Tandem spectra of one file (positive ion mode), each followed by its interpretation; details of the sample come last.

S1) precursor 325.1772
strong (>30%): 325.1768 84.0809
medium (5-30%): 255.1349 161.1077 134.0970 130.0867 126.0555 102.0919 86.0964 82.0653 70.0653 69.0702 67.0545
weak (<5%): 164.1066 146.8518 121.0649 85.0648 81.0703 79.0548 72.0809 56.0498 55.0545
Ion C16H25N2O5+, likely [M+H]+ of C16H24N2O5; structure open. Likely class: Carboxylic acids and derivatives. RT 230 s.
Fragment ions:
55.0545 C4H7+
56.0498 C3H6N+
67.0545 C5H7+
69.0702 C5H9+
70.0653 C4H8N+
72.0809 C4H10N+
79.0548 C6H7+
81.0703 C6H9+
82.0653 C5H8N+
84.0809 C5H10N+
85.0648 C5H9O+
86.0964 C5H12N+
102.0919 C5H12NO+
126.0555 C6H8NO2+ loss of C10H17NO3
130.0867 C6H12NO2+ loss of C10H13NO3
134.0970 C9H12N+ loss of C7H13NO5
161.1077 C10H13N2+ loss of C6H12O5
164.1066 C10H14NO+ loss of C6H11NO4
255.1349 C12H19N2O4+ loss of C4H6O
325.1768 precursor

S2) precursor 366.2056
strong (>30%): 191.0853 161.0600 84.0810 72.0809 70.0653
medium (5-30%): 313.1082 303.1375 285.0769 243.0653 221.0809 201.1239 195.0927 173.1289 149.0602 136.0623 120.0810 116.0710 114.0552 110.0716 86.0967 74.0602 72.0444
Best ion formula, uncertain: C18H28N3O5+. A better scan would help confirm this. RT 230 s.
Ranked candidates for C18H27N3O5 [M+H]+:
Val-Thr-Phe, CC(C)C(N)C(=O)NC(C(=O)NC(Cc1ccccc1)C(=O)O)C(C)O 0.16
Thr-Val-Phe, CC(C)C(NC(=O)C(N)C(C)O)C(=O)NC(Cc1ccccc1)C(=O)O 0.05
other 0.79
Fragment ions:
70.0653 C4H8N+
72.0444 C3H6NO+
72.0809 C4H10N+
74.0602 C3H8NO+
84.0810 C5H10N+
86.0967 C5H12N+
110.0716 C5H8N3+
114.0552 C5H8NO2+
116.0710 C5H10NO2+
120.0810 C8H10N+
149.0602 C9H9O2+
161.0600 C10H9O2+
173.1289 C8H17N2O2+ loss of C10H11NO3
191.0853 C15H11+ loss of C3H17N3O5
195.0927 C13H11N2+ loss of C5H17NO5
201.1239 C9H17N2O3+ loss of C9H11NO2
221.0809 C12H13O4+ loss of C6H15N3O

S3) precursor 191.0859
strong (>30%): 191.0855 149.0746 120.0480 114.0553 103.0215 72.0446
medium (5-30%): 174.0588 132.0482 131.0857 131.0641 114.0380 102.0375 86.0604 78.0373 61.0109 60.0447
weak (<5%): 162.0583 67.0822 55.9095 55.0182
Ion C7H15N2O2S+, likely [M+H]+ of C7H14N2O2S; structure open. Likely class: Carboxylic acids and derivatives. RT 232 s.
Ranked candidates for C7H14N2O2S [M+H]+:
S-[2-(3-aminopropanoylamino)ethyl] ethanethioate, CC(=O)SCCNC(=O)CCN 0.38
CC(=O)NCCC(=O)SCCN (in silico) 0.04
other 0.58
Fragment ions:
55.0182 C3H3O+ loss of C4H12N2OS
60.0447 C2H6NO+ loss of C5H9NOS
61.0109 C2H5S+ loss of C5H10N2O2
72.0446 C3H6NO+ loss of C4H9NOS
78.0373 C2H8NS+ loss of C5H7NO2
86.0604 C4H8NO+ loss of C3H7NOS
102.0375 C4H8NS+ loss of C3H7NO2
103.0215 C4H7OS+ loss of C3H8N2O
114.0380 C5H8NS+ loss of C2H7NO2
114.0553 C5H8NO2+ loss of C2H7NS
120.0480 C4H10NOS+ loss of C3H5NO
131.0641 C5H11N2S+ loss of C2H4O2
132.0482 C5H10NOS+ loss of C2H5NO
149.0746 C5H13N2OS+ loss of C2H2O
162.0583 C6H12NO2S+ loss of CH3N
174.0588 C7H12NO2S+ loss of NH3
191.0855 precursor

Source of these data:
Species: Mus musculus
MS platform: Q Exactive
Study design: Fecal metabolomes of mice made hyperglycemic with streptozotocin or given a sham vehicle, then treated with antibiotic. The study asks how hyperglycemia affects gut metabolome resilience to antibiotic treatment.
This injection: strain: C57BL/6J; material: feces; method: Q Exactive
Project: Hyperglycemic Gut Antibiotic Resilience
MassIVE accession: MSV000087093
